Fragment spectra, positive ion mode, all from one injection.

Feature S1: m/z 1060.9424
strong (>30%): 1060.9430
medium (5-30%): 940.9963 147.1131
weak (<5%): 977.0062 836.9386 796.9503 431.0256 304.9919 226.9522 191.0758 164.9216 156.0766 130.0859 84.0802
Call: Small ions: 156.0766 C6H10N3O2+, 84.0802 C5H10N+. Often a marker: 84.0802 (lysine or pipecolate immonium); isomers are possible. RT = 35 s

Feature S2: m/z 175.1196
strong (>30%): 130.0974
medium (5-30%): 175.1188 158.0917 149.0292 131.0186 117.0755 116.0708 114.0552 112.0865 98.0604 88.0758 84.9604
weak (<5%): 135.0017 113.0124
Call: Likely Arginine, NC(N)=NCCCC(N)C(=O)O (C6H14N4O2, [M+H]+). Likely class: Carboxylic acids and derivatives. RT = 48 s.
Ranked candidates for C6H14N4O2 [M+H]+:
- Arginine, NC(N)=NCCCC(N)C(=O)O: 86%
- something else: 14%
Fragment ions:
- 175.1188 C6H15N4O2+ (precursor)
- 158.0917 C6H12N3O2+ loss of NH3
- 130.0974 C5H12N3O+ loss of CH3NO
- 116.0708 C5H10NO2+ (piece *CCCC(N)C(=O)O)
- 114.0552 C5H8NO2+ loss of CH7N3
- 112.0865 C5H10N3+ loss of CH5NO2
- 98.0604 C5H8NO+ loss of CH7N3O
- 88.0758 C4H10NO+ loss of C2H5N3O

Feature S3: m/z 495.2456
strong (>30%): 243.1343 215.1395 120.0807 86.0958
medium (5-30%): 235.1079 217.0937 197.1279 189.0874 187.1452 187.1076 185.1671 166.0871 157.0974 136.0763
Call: Ion formula probably C23H35N4O8+. This spectrum alone may not be enough to confirm it. RT = 237 s.
Fragment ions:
- 243.1343 C11H19N2O4+
- 235.1079 C12H15N2O3+
- 217.0937 C7H13N4O4+
- 215.1395 C10H19N2O3+
- 197.1279 C10H17N2O2+
- 189.0874 C7H13N2O4+
- 187.1076 C8H15N2O3+
- 157.0974 C7H13N2O2+
- 136.0763 C8H10NO+
- 120.0807 C8H10N+
- 86.0958 C5H12N+

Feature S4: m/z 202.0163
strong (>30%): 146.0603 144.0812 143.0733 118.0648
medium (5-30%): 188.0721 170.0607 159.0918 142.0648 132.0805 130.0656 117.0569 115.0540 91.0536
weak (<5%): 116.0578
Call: Unknown. RT = 196 s

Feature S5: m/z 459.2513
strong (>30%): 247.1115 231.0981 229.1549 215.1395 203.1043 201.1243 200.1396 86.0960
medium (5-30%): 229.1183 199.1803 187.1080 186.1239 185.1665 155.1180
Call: Small ions: 155.1180 C8H15N2O+, 86.0960 C5H12N+. Often a marker: 86.0960 (leucine or isoleucine immonium); isomers are possible. RT = 226 s

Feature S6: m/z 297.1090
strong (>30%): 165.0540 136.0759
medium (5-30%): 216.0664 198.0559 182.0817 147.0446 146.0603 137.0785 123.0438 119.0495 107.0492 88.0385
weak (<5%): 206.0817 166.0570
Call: [M+H]+ of C13H16N2O6; probably Aspartyltyrosine, NC(CC(=O)O)C(=O)NC(Cc1ccc(O)cc1)C(=O)O or a near isomer. Likely class: Carboxylic acids and derivatives. RT = 92 s.
Ranked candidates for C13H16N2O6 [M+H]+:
- Aspartyltyrosine, NC(CC(=O)O)C(=O)NC(Cc1ccc(O)cc1)C(=O)O: 70%
- NC(CC(=O)NC(Cc1ccc(O)cc1)C(=O)O)C(=O)O: 3%
- something else: 27%
Fragment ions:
- 206.0817 C11H12NO3+ loss of C2H5NO3
- 182.0817 C9H12NO3+ loss of C4H5NO3
- 165.0540 C9H9O3+ loss of C4H8N2O3
- 147.0446 C9H7O2+ loss of C4H10N2O4
- 146.0603 C9H8NO+ loss of C4H9NO5
- 136.0759 C8H10NO+ loss of C5H7NO5
- 123.0438 C7H7O2+ loss of C6H10N2O4
- 119.0495 C8H7O+ loss of C5H10N2O5
- 107.0492 C7H7O+ loss of C6H10N2O5
- 88.0385 C3H6NO2+

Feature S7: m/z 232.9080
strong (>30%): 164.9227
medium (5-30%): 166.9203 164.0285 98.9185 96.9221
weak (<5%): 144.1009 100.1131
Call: Likely inorganic or metal-containing ion. RT = 39 s

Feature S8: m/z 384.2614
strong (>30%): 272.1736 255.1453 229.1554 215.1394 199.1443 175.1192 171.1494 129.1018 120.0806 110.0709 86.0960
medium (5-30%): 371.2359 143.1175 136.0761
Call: Candidate ion formulas, none certain: C18H34N5O4+, score 0.25. Small ions: 171.1494 C9H19N2O+, 136.0761 C8H10NO+, 120.0806 C8H10N+, 110.0709 C5H8N3+, 86.0960 C5H12N+. Often a marker: 136.0761 (tyrosine immonium), 120.0806 (phenylalanine immonium), 110.0709 (histidine immonium); isomers are possible. RT = 237 s

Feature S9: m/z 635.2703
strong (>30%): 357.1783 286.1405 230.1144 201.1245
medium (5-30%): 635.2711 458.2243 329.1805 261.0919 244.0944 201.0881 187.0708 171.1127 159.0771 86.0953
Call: Small ions: 171.1127 C8H15N2O2+. RT = 222 s

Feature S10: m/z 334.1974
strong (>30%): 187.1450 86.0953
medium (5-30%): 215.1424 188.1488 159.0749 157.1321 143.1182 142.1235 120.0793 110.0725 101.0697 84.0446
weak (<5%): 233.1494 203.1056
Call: The ion is C14H28N3O6+. This scan alone may not settle the call. RT = 112 s

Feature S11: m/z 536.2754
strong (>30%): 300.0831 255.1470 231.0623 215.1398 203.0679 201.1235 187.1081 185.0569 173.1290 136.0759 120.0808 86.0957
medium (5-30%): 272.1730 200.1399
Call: Small ions: 136.0759 C8H10NO+, 120.0808 C8H10N+, 86.0957 C5H12N+. Often a marker: 136.0759 (tyrosine immonium), 120.0808 (phenylalanine immonium), 86.0957 (leucine or isoleucine immonium); isomers are possible. RT = 224 s

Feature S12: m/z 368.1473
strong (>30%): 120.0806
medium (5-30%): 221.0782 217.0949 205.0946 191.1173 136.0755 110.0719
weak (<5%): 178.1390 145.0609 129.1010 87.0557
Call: Small ions: 136.0755 C8H10NO+, 120.0806 C8H10N+. Often a marker: 136.0755 (tyrosine immonium), 120.0806 (phenylalanine immonium); isomers are possible. RT = 109 s

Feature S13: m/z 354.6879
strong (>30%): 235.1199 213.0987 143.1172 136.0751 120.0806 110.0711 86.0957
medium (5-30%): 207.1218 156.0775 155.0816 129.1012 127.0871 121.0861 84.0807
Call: Small ions: 127.0871 C6H11N2O+, 120.0806 C8H10N+, 110.0711 C5H8N3+, 86.0957 C5H12N+, 84.0807 C5H10N+. Often a marker: 120.0806 (phenylalanine immonium), 110.0711 (histidine immonium), 86.0957 (leucine or isoleucine immonium); isomers are possible. RT = 199 s

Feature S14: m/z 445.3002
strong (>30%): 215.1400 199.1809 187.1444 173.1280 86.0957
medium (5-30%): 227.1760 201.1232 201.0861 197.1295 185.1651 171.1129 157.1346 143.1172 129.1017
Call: C21H41N4O6+; most likely C21H40N4O6 as [M+H]+. No structure assigned. RT = 228 s.
Fragment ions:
- 227.1760 C12H23N2O2+
- 201.1232 C9H17N2O3+
- 201.0861 C8H13N2O4+
- 199.1809 C11H23N2O+
- 187.1444 C9H19N2O2+
- 185.1651 C10H21N2O+
- 173.1280 C8H17N2O2+
- 171.1129 C8H15N2O2+
- 143.1172 C7H15N2O+
- 129.1017 C6H13N2O+
- 86.0957 C5H12N+

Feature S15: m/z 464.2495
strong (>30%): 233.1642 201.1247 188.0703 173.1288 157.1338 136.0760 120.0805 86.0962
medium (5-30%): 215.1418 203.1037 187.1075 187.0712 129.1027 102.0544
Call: C20H35N5NaO6+; most likely C20H35N5O6 as [M+Na]+. No structure assigned. Another ion of the same compound would help confirm this. RT = 228 s.
Fragment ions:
- 233.1642 C14H21N2O+
- 203.1037 C11H16NaO2+
- 201.1247 C12H18NaO+
- 188.0703 C11H10NO2+
- 187.1075 C8H15N2O3+
- 187.0712 C7H11N2O4+
- 173.1288 C8H17N2O2+
- 157.1338 C8H17N2O+
- 136.0760 C8H10NO+
- 129.1027 C6H13N2O+
- 120.0805 C8H10N+
- 102.0544 C4H8NO2+
- 86.0962 C5H12N+

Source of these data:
Source: Kyphosus vaigiensis
Mass spectrometer: maXis
Preparation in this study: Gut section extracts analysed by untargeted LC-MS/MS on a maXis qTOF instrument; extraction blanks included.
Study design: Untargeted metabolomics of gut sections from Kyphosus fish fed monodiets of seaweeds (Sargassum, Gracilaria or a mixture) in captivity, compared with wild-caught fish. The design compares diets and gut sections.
Material: gut (foregut or midgut)
Setting: farmed
Treatment: mixed Sargassum and Gracilaria diet
Study: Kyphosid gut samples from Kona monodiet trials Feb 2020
